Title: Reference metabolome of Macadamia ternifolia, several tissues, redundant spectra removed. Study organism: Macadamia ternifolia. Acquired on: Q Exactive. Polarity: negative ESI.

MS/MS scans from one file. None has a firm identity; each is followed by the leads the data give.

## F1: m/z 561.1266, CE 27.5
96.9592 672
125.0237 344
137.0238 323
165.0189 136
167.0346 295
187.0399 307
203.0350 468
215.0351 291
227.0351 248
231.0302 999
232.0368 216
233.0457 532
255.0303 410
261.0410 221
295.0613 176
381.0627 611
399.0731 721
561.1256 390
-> Precursor loses C6H10O5 to 399.0731, C6H12O6 to 381.0627. Ion C26H25O14-, likely [M-H]- of C26H26O14; structure open.

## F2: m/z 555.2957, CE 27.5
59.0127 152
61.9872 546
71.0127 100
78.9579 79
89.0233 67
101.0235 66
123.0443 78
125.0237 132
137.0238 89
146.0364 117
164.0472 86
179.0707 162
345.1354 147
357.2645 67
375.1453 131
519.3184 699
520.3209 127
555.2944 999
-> Formula: undetermined. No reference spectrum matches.

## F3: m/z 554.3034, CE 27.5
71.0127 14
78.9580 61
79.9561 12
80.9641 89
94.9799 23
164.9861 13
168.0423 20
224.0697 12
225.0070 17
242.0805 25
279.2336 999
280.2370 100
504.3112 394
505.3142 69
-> Likely the lipid LPC 18:2 (C26H50NO7P, [M+Cl]-).

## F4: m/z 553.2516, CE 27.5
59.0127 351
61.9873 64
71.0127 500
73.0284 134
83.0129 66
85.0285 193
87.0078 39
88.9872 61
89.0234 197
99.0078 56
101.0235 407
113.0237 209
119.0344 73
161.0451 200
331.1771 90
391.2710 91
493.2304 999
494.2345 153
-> Precursor loses C2H4O2 to 493.2304. Formula candidates: C25H37N4O10-, score 0.11. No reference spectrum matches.

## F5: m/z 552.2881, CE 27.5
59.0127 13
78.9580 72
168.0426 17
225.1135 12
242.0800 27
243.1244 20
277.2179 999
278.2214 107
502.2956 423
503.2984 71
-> A weak lead: LPC 18:3, C26H48NO7P, [M+Cl]-.

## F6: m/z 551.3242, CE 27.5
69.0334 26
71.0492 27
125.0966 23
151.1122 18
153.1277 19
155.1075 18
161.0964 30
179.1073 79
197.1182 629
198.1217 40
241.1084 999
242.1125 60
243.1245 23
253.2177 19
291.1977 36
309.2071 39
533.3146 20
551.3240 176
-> Formula candidates: C31H43N4O5-, score 0.31. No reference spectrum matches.

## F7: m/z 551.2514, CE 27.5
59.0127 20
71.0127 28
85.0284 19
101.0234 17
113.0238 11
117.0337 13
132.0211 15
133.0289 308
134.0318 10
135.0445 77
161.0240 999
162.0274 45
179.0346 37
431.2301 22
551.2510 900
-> Formula candidates: C29H35N4O7-, score 0.10. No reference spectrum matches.

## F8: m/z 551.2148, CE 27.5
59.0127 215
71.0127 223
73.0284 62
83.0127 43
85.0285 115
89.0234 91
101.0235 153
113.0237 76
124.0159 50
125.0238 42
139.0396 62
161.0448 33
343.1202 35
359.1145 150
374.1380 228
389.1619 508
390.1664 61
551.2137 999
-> Precursor loses C6H10O5 to 389.1619. Formula candidates: C28H31N4O8-, score 0.13. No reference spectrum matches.

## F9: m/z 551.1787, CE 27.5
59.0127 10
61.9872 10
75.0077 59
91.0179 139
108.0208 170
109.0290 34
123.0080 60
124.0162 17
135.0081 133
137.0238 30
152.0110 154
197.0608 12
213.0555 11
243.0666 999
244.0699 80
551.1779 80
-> Fragments with one fitting formula: 108.0208 C4H2N3O-. Formula candidates: C27H27N4O9-, score 0.17. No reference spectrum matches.

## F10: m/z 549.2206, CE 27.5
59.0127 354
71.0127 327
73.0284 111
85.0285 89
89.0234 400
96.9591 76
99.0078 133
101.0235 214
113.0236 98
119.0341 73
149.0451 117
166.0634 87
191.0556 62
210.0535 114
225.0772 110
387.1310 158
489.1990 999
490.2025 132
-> Precursor loses C2H4O2 to 489.1990. Formula candidates: C25H33N4O10-, score 0.13. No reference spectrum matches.

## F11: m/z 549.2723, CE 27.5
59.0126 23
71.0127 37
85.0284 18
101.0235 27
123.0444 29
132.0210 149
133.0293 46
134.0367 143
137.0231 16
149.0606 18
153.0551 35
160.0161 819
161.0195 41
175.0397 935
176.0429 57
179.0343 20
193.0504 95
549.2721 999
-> Formula candidates: C30H37N4O6-, score 0.09. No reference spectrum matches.

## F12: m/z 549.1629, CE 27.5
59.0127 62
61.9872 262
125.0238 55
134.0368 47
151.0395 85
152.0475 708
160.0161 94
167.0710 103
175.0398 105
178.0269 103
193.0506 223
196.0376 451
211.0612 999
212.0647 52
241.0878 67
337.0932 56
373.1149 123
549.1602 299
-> Main product ions: 373.1149 C16H21O10-, 211.0612 C10H11O5-, 193.0506 C10H9O4-. Tentative composition C26H29O13-.

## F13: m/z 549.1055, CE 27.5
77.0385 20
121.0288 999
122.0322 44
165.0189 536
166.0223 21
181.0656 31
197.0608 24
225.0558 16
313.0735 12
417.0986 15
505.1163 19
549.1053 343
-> Fragments: 165.0189 C8H5O4-, 121.0288 C7H5O2-. [M-H]- of C28H22O12; a weak lead is O=C(O)c1ccc(C(=O)OCCOC(=O)c2ccc(C(=O)OCCOC(=O)c3ccc(C(=O)O)cc3)cc2)cc1 or something close to it.
Ranked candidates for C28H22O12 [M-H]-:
- O=C(O)c1ccc(C(=O)OCCOC(=O)c2ccc(C(=O)OCCOC(=O)c3ccc(C(=O)O)cc3)cc2)cc1 0.38
- not listed 0.62

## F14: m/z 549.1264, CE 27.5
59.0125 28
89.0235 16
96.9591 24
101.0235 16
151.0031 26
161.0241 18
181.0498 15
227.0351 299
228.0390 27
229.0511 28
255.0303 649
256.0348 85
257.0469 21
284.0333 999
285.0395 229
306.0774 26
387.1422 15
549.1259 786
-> [M-H]- of C25H26O14; a weak lead is O=c1c(OC2OC(CO)C(O)C2OC2OCC(O)C(O)C2O)c(-c2ccc(O)cc2)oc2cc(O)cc(O)c12 or something close to it. Likely class: Flavonoids.
Ranked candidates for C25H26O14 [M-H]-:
- O=c1c(OC2OC(CO)C(O)C2OC2OCC(O)C(O)C2O)c(-c2ccc(O)cc2)oc2cc(O)cc(O)c12 0.35
- not listed 0.65

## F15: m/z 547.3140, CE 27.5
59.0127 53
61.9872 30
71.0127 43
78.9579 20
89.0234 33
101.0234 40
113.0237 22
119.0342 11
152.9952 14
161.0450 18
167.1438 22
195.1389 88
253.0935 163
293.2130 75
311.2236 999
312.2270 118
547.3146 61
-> Main product ions: 311.2236 C18H31O4-, 253.0935 C9H17O8-. Ion C27H47O11-, likely [M-H]- of C27H48O11; structure open.

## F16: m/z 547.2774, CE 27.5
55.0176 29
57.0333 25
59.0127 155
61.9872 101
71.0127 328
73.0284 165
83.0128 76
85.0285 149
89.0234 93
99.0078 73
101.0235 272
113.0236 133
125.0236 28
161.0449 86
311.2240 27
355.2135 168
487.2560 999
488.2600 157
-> Precursor loses C2H4O2 to 487.2560. Formula candidates: C27H39N4O8-, score 0.12. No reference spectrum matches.

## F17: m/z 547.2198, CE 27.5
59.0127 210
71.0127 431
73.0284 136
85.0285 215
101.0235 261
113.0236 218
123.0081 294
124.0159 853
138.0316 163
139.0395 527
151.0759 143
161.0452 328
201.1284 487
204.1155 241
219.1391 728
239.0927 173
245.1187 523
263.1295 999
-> Fragments with one fitting formula: 138.0316 C5H4N3O2-. Formula candidates: C29H31N4O7-, score 0.19. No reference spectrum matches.

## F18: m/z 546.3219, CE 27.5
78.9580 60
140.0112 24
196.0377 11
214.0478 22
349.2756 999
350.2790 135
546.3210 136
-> Ion C27H49NO8P-, likely [M-H]- of C27H50NO8P; structure open. Likely class: Glycerophospholipids.
Ranked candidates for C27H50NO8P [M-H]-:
- CCCCCc1oc(CCCCCCCCCCC(=O)OCC(O)COP(=O)(O)OCCN)c(C)c1C (in silico) 0.09
- CCCCCc1oc(CCCCCCCCCCC(=O)OC(CO)COP(=O)(O)OCCN)c(C)c1C (in silico) 0.04
- not listed 0.87

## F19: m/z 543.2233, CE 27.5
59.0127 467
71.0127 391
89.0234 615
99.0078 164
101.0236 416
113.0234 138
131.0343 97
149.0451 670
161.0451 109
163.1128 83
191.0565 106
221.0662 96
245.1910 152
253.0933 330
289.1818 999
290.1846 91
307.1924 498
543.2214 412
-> Peaks explained: 307.1924 C18H27O4-, 289.1818 C18H25O3-, 149.0451 C5H9O5-. Tentative composition C29H35O10-.

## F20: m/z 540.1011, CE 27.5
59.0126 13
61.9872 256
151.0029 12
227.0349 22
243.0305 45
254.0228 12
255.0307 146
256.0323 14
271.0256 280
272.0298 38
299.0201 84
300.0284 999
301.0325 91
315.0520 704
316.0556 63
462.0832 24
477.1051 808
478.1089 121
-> Formula: undetermined. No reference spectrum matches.

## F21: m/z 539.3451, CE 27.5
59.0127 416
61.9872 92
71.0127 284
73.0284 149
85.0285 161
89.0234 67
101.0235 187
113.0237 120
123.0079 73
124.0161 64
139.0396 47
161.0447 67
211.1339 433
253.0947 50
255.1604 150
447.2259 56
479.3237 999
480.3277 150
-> Precursor loses C2H4O2 to 479.3237. Formula candidates: C27H47N4O7-, score 0.21. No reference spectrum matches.

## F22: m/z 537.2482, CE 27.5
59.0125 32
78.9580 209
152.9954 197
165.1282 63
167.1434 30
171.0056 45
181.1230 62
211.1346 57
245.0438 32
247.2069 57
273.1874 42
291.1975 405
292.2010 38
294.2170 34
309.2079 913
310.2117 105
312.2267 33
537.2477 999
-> Ion C24H42O11P-, likely [M-H]- of C24H43O11P; structure open.

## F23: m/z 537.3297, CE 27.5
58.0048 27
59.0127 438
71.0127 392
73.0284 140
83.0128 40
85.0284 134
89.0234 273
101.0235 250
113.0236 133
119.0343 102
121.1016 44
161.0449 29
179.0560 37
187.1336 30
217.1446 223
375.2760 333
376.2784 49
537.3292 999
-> Precursor loses C6H10O5 to 375.2760. Formula candidates: C27H45N4O7-, score 0.16. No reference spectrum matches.

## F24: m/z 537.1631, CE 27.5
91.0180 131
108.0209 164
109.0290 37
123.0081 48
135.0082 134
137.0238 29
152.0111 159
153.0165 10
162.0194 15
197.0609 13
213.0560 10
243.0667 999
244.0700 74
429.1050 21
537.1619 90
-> Fragments with one fitting formula: 108.0209 C4H2N3O-. Formula candidates: C26H25N4O9-, score 0.24. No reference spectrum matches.

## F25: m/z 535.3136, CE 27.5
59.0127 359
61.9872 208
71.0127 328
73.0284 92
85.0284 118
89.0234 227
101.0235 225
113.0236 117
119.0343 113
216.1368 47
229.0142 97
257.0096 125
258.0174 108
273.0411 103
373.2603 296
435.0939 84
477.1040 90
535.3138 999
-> Precursor loses C6H10O5 to 373.2603. Formula candidates: C27H43N4O7-, score 0.13. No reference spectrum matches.
